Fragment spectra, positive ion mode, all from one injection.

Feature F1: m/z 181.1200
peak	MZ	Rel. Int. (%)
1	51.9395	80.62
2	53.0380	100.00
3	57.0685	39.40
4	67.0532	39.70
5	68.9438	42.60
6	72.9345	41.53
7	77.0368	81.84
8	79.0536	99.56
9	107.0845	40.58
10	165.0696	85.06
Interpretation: Tentative composition C11H17O2+. Much of the strong signal is not assigned to this ion. Retention time: 26.2 min.

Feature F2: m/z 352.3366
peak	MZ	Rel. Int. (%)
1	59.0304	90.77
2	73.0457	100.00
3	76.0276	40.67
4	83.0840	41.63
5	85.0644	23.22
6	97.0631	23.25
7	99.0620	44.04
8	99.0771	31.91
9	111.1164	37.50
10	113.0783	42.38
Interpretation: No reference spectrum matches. Formula: undetermined. By mass alone: 111.1164 C8H15+, 85.0644 C5H9O+, 83.0840 C6H11+. Retention time: 26.1 min.

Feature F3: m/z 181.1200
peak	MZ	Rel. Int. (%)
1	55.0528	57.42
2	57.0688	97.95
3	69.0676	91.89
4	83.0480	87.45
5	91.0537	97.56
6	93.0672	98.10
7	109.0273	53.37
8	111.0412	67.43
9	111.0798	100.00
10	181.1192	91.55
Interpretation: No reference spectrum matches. Formula: undetermined. By mass alone: 111.0798 C7H11O+, 91.0537 C7H7+, 57.0688 C4H9+, 55.0528 C4H7+. Often a marker: 91.0537 (benzyl or tropylium); isomers are possible. Retention time: 26.0 min.

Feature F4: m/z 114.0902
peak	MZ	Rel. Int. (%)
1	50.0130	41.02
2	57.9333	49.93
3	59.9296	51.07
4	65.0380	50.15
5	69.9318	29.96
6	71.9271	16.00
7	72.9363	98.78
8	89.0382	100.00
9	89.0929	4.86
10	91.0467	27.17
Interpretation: Tentative composition C6H12NO+. Much of the strong signal is not assigned to this ion. Retention time: 26.3 min.

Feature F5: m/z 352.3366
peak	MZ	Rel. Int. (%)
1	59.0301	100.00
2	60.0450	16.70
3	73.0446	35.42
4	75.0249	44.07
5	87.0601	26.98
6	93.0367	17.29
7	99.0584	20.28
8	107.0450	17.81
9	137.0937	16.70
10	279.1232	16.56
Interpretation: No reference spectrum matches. Formula: undetermined. Retention time: 26.4 min.

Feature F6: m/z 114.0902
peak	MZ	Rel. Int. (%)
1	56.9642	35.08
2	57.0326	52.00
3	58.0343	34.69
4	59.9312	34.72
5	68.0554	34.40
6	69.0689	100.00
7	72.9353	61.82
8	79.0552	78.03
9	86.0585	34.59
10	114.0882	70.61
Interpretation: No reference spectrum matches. Formula: undetermined. Mass differences fit C2H4 to 86.0585, CH3NO to 69.0689. By mass alone: 86.0585 C4H8NO+, 69.0689 C5H9+, 57.0326 C3H5O+. Retention time: 26.3 min.

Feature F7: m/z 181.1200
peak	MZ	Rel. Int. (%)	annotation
1	51.0234	27.61	C4H3+
2	55.0542	27.54	C4H7+
3	65.0371	29.79	C5H5+
4	67.0528	47.12	C5H7+
5	77.0378	84.47	C6H5+
6	91.0531	100.00	C7H7+ loss of C4H10O2
7	93.0320	27.93	C6H5O+ loss of C5H12O
8	93.0689	30.79	C7H9+ loss of C4H8O2
9	105.0678	29.35
10	129.0679	29.42	C10H9+ loss of CH8O2
Interpretation: Likely formula C11H16O2 ([M+H]+, ion C11H17O2+). Retention time: 25.8 min.
Candidates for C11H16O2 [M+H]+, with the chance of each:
- Dihydroactinidiolide, CC1(C)CCCC2(C)OC(=O)C=C12, p=0.45
- C=CC=CC1C(C(=O)OC)C1(C)C, p=0.03
- not listed, p=0.52

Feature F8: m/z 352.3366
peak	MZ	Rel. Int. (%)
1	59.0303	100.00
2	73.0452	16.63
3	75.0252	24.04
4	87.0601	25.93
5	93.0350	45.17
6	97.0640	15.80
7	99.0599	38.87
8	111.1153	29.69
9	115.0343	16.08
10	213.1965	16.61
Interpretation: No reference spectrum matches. Formula: undetermined. By mass alone: 111.1153 C8H15+. Retention time: 26.2 min.

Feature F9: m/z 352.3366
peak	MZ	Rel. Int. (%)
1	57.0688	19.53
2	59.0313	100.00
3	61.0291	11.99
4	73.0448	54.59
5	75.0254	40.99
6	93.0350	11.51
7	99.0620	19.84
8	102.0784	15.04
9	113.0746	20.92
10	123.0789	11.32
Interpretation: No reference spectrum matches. Formula: undetermined. By mass alone: 57.0688 C4H9+. Retention time: 25.7 min.

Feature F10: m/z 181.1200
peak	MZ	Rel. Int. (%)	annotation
1	55.0544	100.00	C4H7+
2	56.9634	53.66
3	67.0172	31.32	C4H3O+
4	91.0534	96.09	C7H7+ loss of C4H10O2
5	93.0692	61.33	C7H9+ loss of C4H8O2
6	107.0730	31.40
7	115.0529	73.54	C9H7+ loss of C2H10O2
8	116.9299	30.71
9	121.0630	31.98	C8H9O+ loss of C3H8O
10	174.9841	61.77
Interpretation: Tentative composition C11H17O2+. Retention time: 25.9 min.

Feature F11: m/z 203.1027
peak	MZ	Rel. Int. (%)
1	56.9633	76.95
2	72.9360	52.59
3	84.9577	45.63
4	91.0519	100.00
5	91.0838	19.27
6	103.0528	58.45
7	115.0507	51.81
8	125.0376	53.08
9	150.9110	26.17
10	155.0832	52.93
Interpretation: Composition C11H16NaO2+; not identified further. Another ion of the same compound would help confirm this. Retention time: 25.8 min.

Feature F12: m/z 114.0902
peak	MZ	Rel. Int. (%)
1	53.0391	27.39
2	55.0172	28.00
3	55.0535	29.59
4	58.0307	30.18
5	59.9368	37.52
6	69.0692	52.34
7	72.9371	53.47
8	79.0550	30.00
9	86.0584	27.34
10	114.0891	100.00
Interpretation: Likely formula C6H11NO ([M+H]+, ion C6H12NO+). Retention time: 26.3 min.

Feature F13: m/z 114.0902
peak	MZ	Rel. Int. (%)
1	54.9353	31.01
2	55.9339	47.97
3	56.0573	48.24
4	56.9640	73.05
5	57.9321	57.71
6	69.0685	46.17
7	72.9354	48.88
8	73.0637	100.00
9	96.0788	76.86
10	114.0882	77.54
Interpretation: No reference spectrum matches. Formula: undetermined. Mass differences fit H2O to 96.0788, CH3NO to 69.0685. By mass alone: 69.0685 C5H9+. Retention time: 26.1 min.

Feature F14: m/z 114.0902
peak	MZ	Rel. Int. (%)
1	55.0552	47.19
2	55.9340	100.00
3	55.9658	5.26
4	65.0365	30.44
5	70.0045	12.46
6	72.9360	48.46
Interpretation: Composition C6H12NO+; not identified further. This scan alone may not settle the call. Much of the strong signal is not assigned to this ion. Retention time: 25.9 min.

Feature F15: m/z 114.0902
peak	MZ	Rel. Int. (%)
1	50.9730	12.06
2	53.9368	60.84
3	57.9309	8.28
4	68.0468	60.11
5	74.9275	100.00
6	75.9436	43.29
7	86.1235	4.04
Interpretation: Tentative composition C6H12NO+. Much of the strong signal is not assigned to this ion. Retention time: 26.3 min.

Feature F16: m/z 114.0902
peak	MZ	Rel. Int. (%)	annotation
1	55.0535	78.71	C4H7+ loss of C2H5NO
2	55.9339	29.71
3	56.9401	24.32
4	69.0688	100.00	C5H9+ loss of CH3NO
5	76.0272	16.65
6	77.0388	49.95
7	91.0548	24.80
8	96.0517	27.91
9	96.0799	75.34	C6H10N+ loss of H2O
10	114.0902	94.19	C6H12NO+ precursor
Interpretation: Likely formula C6H11NO ([M+H]+, ion C6H12NO+). This scan alone may not settle the call. Retention time: 25.9 min.
Candidates, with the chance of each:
- Caprolactam, OC1=NCCCCC1 as [M+H]+, p=0.16
- 2-aminohex-5-en-3-one, C=CCC(=O)C(C)N as [M+H]+, p=0.04
- Leucine, CC(C)CC(N)C(=O)O as [M+H-H2O]+, p=0.03
- not listed, p=0.77

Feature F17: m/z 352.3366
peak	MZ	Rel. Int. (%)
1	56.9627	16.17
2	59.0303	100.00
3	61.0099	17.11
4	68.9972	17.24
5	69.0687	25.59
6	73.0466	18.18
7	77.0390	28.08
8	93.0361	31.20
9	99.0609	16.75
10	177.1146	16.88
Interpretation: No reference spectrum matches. Formula: undetermined. By mass alone: 77.0390 C6H5+, 69.0687 C5H9+. Retention time: 25.9 min.

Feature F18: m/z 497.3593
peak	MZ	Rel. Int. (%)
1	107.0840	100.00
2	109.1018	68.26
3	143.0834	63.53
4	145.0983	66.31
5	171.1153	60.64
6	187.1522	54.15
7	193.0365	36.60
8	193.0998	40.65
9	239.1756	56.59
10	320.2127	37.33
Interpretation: Tentative composition C32H49O4+. Much of the strong signal is not assigned to this ion. Retention time: 26.0 min.

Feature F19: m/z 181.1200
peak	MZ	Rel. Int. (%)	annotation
1	69.0691	55.96	C5H9+
2	88.0481	50.39
3	91.0526	51.27	C7H7+ loss of C4H10O2
4	93.0692	94.68	C7H9+ loss of C4H8O2
5	94.0700	81.15
6	95.0847	92.68	C7H11+ loss of C4H6O2
7	107.0848	100.00	C8H11+ loss of C3H6O2
8	119.0843	91.85	C9H11+ loss of C2H6O2
9	121.0998	89.45	C9H13+ loss of C2H4O2
10	135.1158	70.85	C10H15+ loss of CH2O2
Interpretation: Likely formula C11H16O2 ([M+H]+, ion C11H17O2+). Retention time: 25.8 min.
Candidates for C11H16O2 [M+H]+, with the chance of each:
- Dihydroactinidiolide, CC1(C)CCCC2(C)OC(=O)C=C12, p=0.45
- 4-(4-methylpent-3-enyl)-2,3-dihydropyran-6-one, CC(C)=CCCC1=CC(=O)OCC1, p=0.08
- not listed, p=0.47

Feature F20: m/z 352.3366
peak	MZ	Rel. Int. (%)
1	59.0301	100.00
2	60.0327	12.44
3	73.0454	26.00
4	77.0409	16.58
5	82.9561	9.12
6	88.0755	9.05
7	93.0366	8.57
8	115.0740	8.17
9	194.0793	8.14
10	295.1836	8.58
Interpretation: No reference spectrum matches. Formula: undetermined. By mass alone: 88.0755 C4H10NO+. Retention time: 26.0 min.

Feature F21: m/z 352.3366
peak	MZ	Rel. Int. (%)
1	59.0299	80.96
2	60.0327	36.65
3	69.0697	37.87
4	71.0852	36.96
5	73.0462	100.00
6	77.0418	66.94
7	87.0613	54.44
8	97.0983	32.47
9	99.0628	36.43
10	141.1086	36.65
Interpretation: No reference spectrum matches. Formula: undetermined. By mass alone: 71.0852 C5H11+, 69.0697 C5H9+. Retention time: 26.0 min.

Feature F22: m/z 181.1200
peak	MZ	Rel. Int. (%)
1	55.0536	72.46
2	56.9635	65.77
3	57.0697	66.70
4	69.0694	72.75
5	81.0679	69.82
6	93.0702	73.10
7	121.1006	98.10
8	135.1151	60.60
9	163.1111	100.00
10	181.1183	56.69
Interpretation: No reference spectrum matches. Formula: undetermined. Mass differences fit CH2O2 to 135.1151. By mass alone: 163.1111 C11H15O+, 135.1151 C10H15+, 121.1006 C9H13+, 69.0694 C5H9+, 57.0697 C4H9+, 55.0536 C4H7+. Retention time: 26.2 min.

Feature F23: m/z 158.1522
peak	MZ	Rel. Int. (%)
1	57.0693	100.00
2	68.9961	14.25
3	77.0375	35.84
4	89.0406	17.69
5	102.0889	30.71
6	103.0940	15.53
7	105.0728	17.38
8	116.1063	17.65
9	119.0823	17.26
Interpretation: Tentative composition C9H20NO+. Retention time: 26.4 min.

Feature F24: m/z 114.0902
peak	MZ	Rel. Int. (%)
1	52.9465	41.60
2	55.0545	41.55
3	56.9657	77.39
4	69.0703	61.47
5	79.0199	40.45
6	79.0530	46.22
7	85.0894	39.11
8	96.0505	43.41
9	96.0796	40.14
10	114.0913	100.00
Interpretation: Composition C6H12NO+; not identified further. Retention time: 26.0 min.

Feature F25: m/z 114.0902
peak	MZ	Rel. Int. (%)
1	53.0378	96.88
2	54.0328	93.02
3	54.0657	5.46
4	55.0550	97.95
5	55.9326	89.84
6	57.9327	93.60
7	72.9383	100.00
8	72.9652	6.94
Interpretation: Composition C6H12NO+; not identified further. This scan alone may not settle the call. Retention time: 26.0 min.

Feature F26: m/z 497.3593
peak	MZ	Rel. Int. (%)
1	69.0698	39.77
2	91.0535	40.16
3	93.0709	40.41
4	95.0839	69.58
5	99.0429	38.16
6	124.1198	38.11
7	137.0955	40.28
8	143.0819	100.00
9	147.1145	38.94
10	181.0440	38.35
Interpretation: Tentative composition C32H49O4+. Much of the strong signal is not assigned to this ion. Retention time: 26.2 min.

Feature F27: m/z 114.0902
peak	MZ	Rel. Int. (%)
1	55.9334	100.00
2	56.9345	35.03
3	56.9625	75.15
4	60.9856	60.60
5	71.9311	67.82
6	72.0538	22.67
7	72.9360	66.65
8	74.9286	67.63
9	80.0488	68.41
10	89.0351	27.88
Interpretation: Tentative composition C6H12NO+. Much of the strong signal is not assigned to this ion. Retention time: 26.1 min.

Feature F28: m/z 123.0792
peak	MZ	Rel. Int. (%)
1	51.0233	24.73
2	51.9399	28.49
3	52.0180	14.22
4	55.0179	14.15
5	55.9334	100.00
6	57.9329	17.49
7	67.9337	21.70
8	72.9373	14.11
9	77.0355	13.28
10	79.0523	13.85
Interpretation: Tentative composition C8H11O+. This scan alone may not settle the call. Much of the strong signal is not assigned to this ion. Retention time: 26.3 min.

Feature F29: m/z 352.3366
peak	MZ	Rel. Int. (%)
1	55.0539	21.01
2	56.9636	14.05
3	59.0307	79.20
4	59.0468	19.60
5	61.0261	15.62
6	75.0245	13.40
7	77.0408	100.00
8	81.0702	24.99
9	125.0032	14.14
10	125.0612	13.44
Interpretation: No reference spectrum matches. Formula: undetermined. By mass alone: 81.0702 C6H9+, 55.0539 C4H7+. Retention time: 26.4 min.

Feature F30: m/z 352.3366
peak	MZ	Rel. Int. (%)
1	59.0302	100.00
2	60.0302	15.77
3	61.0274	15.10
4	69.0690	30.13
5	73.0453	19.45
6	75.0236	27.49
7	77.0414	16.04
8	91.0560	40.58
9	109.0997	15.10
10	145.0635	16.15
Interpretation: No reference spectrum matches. Formula: undetermined. By mass alone: 109.0997 C8H13+, 69.0690 C5H9+, 61.0274 C2H5O2+. Retention time: 26.2 min.

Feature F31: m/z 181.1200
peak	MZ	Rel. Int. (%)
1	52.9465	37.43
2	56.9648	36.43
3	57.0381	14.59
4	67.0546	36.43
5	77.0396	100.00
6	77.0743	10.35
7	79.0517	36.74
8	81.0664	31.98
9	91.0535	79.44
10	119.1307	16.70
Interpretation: Tentative composition C11H17O2+. This scan alone may not settle the call. Retention time: 25.9 min.

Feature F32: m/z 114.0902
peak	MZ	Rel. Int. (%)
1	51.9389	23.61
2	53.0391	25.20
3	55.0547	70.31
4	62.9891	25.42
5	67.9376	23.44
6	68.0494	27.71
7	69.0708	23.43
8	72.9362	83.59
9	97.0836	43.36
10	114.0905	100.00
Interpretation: Likely formula C6H11NO ([M+H]+, ion C6H12NO+). Much of the strong signal is not assigned to this ion. Retention time: 25.8 min.

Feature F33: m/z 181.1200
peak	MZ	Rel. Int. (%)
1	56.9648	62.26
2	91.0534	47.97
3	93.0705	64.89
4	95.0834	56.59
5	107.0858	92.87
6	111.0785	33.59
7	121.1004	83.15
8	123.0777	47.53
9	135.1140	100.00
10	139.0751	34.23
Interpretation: Composition C11H17O2+; not identified further. This scan alone may not settle the call. Retention time: 25.9 min.

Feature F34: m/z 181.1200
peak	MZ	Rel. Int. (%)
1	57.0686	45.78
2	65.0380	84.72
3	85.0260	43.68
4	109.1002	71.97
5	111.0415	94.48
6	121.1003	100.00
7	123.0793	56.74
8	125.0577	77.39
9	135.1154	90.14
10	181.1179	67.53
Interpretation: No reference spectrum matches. Formula: undetermined. Mass differences fit CH2O2 to 135.1154, C4H8 to 125.0577, C2H4O2 to 121.1003. By mass alone: 135.1154 C10H15+, 121.1003 C9H13+, 109.1002 C8H13+, 65.0380 C5H5+, 57.0686 C4H9+. Retention time: 25.9 min.

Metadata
Species: Brachypodium distachyon
MS platform: 6520 Quadrupole Time-of-Flight LC/MS
Study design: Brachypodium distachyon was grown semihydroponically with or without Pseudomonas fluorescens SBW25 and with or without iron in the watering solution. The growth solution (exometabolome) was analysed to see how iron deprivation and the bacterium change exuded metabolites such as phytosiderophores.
Material: plant growth solution
Strain: Bd21 and SBW25
Project: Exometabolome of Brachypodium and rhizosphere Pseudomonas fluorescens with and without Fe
